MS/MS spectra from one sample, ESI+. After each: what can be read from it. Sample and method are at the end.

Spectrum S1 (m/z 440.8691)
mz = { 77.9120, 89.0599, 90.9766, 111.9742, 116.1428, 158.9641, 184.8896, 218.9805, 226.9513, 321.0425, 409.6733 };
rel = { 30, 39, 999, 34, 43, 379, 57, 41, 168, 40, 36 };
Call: Likely inorganic or metal-containing ion. Confidence 0.80. Retention time: 6.2 min.

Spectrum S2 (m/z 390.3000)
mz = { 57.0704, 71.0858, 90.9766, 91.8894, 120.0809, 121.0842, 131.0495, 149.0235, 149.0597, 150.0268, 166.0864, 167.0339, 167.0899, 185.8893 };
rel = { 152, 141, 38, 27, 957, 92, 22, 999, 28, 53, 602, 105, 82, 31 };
label = ["C4H9+", "C5H11+", "", "", "C8H10N+", "", "", "C8H5O3+", "", "", "C9H12NO2+", "", "", ""]
Call: Likely Phe-C15:0, CCCCCCCCCCCCCCC(=O)NC(Cc1ccccc1)C(=O)O or a close isomer (C24H39NO3, [M+H]+). Class: Carboxylic acids and derivatives. Confidence 0.83. Retention time: 6.5 min.
Possible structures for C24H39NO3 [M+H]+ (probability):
  Phe-C15:0, CCCCCCCCCCCCCCC(=O)NC(Cc1ccccc1)C(=O)O 29%
  other 71%

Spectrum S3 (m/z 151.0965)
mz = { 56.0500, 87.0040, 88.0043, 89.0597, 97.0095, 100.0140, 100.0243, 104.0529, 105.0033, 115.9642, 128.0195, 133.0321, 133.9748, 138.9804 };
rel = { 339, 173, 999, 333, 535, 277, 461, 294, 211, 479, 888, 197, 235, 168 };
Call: C6H15O4+; most likely C6H14O4 as [M+H]+. No structure assigned. Some main peaks are unassigned, so the spectrum may be mixed. Retention time: 6.4 min.

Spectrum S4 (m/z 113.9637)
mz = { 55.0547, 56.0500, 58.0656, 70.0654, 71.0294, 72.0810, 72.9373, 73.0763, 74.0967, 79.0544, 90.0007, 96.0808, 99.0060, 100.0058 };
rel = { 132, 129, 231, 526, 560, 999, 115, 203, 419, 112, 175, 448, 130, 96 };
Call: No formula scored well. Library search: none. Retention time: 6.5 min.

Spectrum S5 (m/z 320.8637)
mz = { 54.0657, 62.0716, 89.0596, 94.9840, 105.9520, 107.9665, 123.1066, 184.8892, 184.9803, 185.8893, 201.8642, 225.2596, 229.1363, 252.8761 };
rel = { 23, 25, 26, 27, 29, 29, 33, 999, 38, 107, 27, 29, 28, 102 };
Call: Likely inorganic or metal-containing ion. Confidence 0.80. Retention time: 6.4 min.

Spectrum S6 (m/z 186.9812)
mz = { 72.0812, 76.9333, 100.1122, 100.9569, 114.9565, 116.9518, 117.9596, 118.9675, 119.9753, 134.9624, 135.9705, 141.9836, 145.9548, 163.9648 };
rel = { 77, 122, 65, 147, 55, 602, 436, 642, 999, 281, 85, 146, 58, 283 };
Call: Likely inorganic or metal-containing ion. Confidence 0.80. Retention time: 6.5 min.

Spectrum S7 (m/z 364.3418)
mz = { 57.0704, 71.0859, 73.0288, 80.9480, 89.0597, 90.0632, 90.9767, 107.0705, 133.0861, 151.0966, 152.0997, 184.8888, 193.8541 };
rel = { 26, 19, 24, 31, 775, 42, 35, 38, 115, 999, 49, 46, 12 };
label = ["", "", "", "", "", "", "", "", "", "C6H15O4+", "", "", ""]
Call: Tentatively 2-[2-(2-tetradecoxyethoxy)ethoxy]ethanol, CCCCCCCCCCCCCCOCCOCCOCCO or a related isomer (C20H42O4, [M+NH4]+). Class: Organooxygen compounds. Confidence 0.52. Retention time: 6.6 min.
Possible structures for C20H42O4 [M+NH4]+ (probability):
  2-[2-(2-tetradecoxyethoxy)ethoxy]ethanol, CCCCCCCCCCCCCCOCCOCCOCCO 52%
  2-[2-(2-tetradecan-2-yloxyethoxy)ethoxy]ethanol, CCCCCCCCCCCCC(C)OCCOCCOCCO 5%
  other 43%

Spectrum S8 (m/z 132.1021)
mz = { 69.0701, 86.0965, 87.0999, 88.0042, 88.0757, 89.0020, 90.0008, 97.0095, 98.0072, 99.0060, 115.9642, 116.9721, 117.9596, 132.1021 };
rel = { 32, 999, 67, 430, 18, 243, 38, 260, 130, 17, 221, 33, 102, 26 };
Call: C6H14NO2+; most likely C6H13NO2 as [M+H]+. No structure assigned. Some main peaks are unassigned, so the spectrum may be mixed. Retention time: 6.7 min.

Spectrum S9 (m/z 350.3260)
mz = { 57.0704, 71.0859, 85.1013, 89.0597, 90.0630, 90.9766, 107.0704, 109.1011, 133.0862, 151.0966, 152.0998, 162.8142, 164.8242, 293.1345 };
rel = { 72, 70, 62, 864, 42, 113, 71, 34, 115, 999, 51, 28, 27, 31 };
label = ["C4H9+", "C5H11+", "C6H13+", "", "", "", "C4H11O3+", "", "", "C6H15O4+", "", "", "", ""]
Call: Tentatively 2-[2-(2-tridecoxyethoxy)ethoxy]ethanol, CCCCCCCCCCCCCOCCOCCOCCO or a related isomer (C19H40O4, [M+NH4]+). Class: Organooxygen compounds. Confidence 0.50. Retention time: 6.3 min.
Possible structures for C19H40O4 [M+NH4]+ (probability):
  2-[2-(2-tridecoxyethoxy)ethoxy]ethanol, CCCCCCCCCCCCCOCCOCCOCCO 50%
  2-[2-(2-tridecan-2-yloxyethoxy)ethoxy]ethanol, CCCCCCCCCCCC(C)OCCOCCOCCO 9%
  other 41%

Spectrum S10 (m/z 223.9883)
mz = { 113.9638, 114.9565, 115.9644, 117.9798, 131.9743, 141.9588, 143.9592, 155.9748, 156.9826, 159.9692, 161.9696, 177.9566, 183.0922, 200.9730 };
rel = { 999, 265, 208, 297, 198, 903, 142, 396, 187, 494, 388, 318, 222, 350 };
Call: Likely inorganic or metal-containing ion. Confidence 0.80. Retention time: 6.6 min.

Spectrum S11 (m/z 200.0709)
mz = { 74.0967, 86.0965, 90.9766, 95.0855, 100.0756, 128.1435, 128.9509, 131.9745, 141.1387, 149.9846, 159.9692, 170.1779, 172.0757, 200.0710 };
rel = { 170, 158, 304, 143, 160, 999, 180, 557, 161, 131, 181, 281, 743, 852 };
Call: Losses from the precursor: CO to 172.0757. No formula scored well. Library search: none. Retention time: 6.4 min.

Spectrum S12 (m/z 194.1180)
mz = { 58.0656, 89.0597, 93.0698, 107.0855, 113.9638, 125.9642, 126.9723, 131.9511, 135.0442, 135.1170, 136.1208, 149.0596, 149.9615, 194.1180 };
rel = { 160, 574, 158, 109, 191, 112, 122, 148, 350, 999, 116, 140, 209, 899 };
label = ["C3H8N+", "", "C7H9+", "C8H11+ (loss of C3H5NO2)", "", "", "", "", "C8H7O2+ (loss of C3H9N)", "C10H15+ (loss of CHNO2)", "", "C9H9O2+ (loss of C2H7N)", "", "C11H16NO2+ (precursor)"]
Call: Ion formula probably C11H16NO2+. Confidence 0.80. Retention time: 6.3 min.
Possible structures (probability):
  (3-carboxyphenyl)methyl-trimethylazanium, C[N+](C)(C)Cc1cccc(C(=O)O)c1 as [M]+ 30%
  (4-carboxyphenyl)methyl-trimethylazanium, C[N+](C)(C)Cc1ccc(C(=O)O)cc1 as [M]+ 17%
  1,3-Benzodioxolylbutanamine, CCC(N)Cc1ccc2c(c1)OCO2 as [M+H]+ 7%
  other 46%

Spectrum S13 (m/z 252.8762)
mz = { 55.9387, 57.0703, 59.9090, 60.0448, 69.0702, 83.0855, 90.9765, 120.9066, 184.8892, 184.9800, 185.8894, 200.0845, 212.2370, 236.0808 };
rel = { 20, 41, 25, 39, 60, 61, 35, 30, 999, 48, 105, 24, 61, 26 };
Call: No formula scored well. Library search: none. Retention time: 6.6 min.

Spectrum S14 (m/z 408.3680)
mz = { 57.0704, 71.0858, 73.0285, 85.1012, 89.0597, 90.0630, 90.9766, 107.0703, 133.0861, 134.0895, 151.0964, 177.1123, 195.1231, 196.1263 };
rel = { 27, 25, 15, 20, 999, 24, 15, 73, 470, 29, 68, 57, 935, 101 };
label = ["", "", "", "", "", "", "", "C4H11O3+", "", "", "C6H15O4+", "", "C8H19O5+", ""]
Call: Tentatively 2-[2-[2-(2-tetradecoxyethoxy)ethoxy]ethoxy]ethanol, CCCCCCCCCCCCCCOCCOCCOCCOCCO or a related isomer (C22H46O5, [M+NH4]+). Class: Organooxygen compounds. Confidence 0.64. Retention time: 6.6 min.
Possible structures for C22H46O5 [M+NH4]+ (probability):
  2-[2-[2-(2-tetradecoxyethoxy)ethoxy]ethoxy]ethanol, CCCCCCCCCCCCCCOCCOCCOCCOCCO 64%
  other 36%

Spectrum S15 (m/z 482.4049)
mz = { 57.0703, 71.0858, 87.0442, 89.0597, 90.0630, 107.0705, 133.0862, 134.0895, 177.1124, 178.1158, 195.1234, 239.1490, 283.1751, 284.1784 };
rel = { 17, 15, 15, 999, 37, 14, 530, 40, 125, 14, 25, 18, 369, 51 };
label = ["", "", "", "", "", "", "", "", "", "", "", "", "C12H27O7+", ""]
Call: C25H56NO7+; most likely C25H52O7 as [M+NH4]+. No structure assigned. Class: Organooxygen compounds. Confidence 0.88. Retention time: 6.2 min.
Possible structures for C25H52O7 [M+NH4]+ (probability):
  CCCCCCCCCCCCCOCCOCCOCCOCCOCCOCCO 27%
  CCCCCCCCCCCC(C)OCCOCCOCCOCCOCCOCCO (in silico) 8%
  other 65%

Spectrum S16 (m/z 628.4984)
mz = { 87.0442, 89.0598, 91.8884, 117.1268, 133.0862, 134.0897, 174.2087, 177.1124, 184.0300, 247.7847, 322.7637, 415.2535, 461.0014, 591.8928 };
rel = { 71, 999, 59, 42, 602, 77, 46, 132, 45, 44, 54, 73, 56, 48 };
label = ["C4H7O2+", "C4H9O2+", "", "C7H17O+", "C6H13O3+", "", "", "C8H17O4+", "", "", "", "C18H39O10+", "", ""]
Call: Tentatively CCCCCCCCCCCCCCOCCOCCOCCOCCOCCOCCOCCOCCOCCO or a related isomer (C32H66O10, [M+NH4]+). Class: Organooxygen compounds. Confidence 0.64. Retention time: 6.5 min.
Possible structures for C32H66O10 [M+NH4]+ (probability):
  CCCCCCCCCCCCCCOCCOCCOCCOCCOCCOCCOCCOCCOCCO 64%
  other 36%

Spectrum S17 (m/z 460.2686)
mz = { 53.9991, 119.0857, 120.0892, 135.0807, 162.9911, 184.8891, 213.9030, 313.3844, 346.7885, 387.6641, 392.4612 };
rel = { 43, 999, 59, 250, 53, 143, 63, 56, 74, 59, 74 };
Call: Fragments with one fitting formula: 135.0807 C9H11O+, 119.0857 C9H11+. Candidate ion formulas, none certain: C26H38NO6+ (score 0.14, explains 39%). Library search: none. Retention time: 6.6 min.

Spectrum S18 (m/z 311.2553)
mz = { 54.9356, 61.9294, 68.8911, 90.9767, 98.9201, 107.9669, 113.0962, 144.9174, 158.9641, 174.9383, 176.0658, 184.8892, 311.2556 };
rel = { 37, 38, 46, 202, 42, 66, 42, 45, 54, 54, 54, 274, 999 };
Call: Composition C17H36NaO3+; not identified further. Another ion of the same compound would help confirm this. Retention time: 6.3 min.

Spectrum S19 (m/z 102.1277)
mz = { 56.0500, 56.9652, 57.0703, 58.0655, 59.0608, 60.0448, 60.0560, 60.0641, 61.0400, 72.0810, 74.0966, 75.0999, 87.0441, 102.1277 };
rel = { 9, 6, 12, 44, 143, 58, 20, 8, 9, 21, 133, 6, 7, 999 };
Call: Composition C6H16N+; not identified further. Retention time: 6.6 min.

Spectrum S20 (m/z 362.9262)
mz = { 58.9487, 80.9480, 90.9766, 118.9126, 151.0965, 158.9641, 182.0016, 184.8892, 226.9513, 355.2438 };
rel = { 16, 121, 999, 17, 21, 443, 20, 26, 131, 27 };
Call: Likely salt cluster ion: C5H5O10Na6+. Confidence 0.94. Retention time: 6.4 min.

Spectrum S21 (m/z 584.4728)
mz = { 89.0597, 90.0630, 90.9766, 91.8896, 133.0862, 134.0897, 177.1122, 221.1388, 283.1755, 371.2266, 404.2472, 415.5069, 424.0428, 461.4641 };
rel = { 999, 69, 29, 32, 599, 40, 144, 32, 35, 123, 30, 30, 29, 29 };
label = ["C4H9O2+", "", "", "", "C6H13O3+", "", "C8H17O4+", "", "", "C16H35O9+", "", "", "", ""]
Call: Tentatively CCCCCCCCCCCCCCOCCOCCOCCOCCOCCOCCOCCOCCO or a related isomer (C30H62O9, [M+NH4]+). Confidence 0.58. Retention time: 6.5 min.
Possible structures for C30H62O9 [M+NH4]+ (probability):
  CCCCCCCCCCCCCCOCCOCCOCCOCCOCCOCCOCCOCCO 58%
  other 42%

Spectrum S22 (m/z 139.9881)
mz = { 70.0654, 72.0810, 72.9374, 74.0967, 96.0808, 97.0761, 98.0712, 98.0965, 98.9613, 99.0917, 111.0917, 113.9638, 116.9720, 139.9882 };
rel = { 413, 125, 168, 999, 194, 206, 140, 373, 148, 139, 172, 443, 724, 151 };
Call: Likely inorganic or metal-containing ion. A better scan would help confirm this. Confidence 0.78. Retention time: 6.6 min.

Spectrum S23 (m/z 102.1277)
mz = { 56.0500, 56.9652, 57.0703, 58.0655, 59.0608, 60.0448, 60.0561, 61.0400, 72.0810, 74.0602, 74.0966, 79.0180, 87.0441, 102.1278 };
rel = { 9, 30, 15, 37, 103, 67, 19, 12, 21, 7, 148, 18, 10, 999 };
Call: C6H16N+; most likely C6H15N as [M+H]+. No structure assigned. Retention time: 6.3 min.

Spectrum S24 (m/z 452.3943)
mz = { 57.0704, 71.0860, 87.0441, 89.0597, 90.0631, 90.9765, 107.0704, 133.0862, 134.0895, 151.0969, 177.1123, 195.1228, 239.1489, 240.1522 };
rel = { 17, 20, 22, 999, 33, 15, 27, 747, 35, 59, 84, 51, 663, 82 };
label = ["", "", "", "", "", "", "", "", "", "C6H15O4+", "", "C8H19O5+", "C10H23O6+", ""]
Call: Likely CCCCCCCCCCCCCCOCCOCCOCCOCCOCCO or a close isomer (C24H50O6, [M+NH4]+). Confidence 0.75. Retention time: 6.6 min.
Possible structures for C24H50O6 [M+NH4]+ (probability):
  CCCCCCCCCCCCCCOCCOCCOCCOCCOCCO 75%
  other 25%

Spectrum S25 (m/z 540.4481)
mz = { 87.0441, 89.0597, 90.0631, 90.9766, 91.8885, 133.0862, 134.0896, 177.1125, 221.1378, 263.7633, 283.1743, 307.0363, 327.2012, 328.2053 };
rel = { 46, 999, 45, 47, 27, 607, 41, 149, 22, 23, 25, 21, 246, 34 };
label = ["C4H7O2+", "", "", "", "", "", "", "", "", "", "", "", "C14H31O8+", ""]
Call: Tentatively CCCCCCCCCCCCCCOCCOCCOCCOCCOCCOCCOCCO or a related isomer (C28H58O8, [M+NH4]+). Class: Organooxygen compounds. Confidence 0.59. Retention time: 6.5 min.
Possible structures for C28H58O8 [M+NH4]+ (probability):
  CCCCCCCCCCCCCCOCCOCCOCCOCCOCCOCCOCCO 59%
  other 41%

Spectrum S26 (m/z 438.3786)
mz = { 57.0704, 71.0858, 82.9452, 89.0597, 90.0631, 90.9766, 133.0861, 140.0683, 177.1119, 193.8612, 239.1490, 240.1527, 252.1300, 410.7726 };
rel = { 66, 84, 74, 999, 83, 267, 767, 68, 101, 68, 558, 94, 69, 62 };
label = ["C4H9+", "C5H11+", "", "", "", "", "", "", "", "", "C10H23O6+", "", "", ""]
Call: C23H52NO6+; most likely C23H48O6 as [M+NH4]+. No structure assigned. Class: Organooxygen compounds. Confidence 0.88. Retention time: 6.4 min.
Possible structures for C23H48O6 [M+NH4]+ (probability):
  2-[2-[2-[2-(2-tridecoxyethoxy)ethoxy]ethoxy]ethoxy]ethanol, CCCCCCCCCCCCCOCCOCCOCCOCCOCCO 13%
  CCCCCCCCCCCC(C)OCCOCCOCCOCCOCCO (in silico) 8%
  CCCCCCCC(CCCCC)OCCOCCOCCOCCOCCO 3%
  other 76%

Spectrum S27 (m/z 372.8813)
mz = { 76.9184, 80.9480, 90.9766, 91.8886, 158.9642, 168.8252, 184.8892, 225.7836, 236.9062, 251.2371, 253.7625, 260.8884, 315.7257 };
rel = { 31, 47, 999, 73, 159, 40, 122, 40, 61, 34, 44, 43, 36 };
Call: Likely inorganic or metal-containing ion. Confidence 0.80. Retention time: 6.7 min.

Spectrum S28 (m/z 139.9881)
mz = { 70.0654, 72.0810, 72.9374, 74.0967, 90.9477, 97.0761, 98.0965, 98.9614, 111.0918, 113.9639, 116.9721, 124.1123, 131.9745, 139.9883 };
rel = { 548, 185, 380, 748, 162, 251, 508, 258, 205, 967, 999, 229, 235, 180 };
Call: Likely inorganic or metal-containing ion. A better scan would help confirm this. Confidence 0.78. Retention time: 6.2 min.

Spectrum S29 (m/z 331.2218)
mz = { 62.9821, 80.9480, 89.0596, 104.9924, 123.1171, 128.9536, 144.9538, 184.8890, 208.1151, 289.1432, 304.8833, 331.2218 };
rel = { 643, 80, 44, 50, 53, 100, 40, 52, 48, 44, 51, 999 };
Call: Fragments with one fitting formula: 123.1171 C9H15+, 89.0596 C4H9O2+. No formula scored well. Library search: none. Retention time: 6.3 min.

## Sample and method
Organism: Bacteroides dorei
Mass spectrometer: Q Exactive
Preparation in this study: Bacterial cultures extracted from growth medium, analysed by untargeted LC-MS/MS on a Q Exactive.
Sample: time: 72 h; strain: G000156075 | Phocaeicola dorei DSM 17855; treatment: bile acids added; material: bacterial culture
Title: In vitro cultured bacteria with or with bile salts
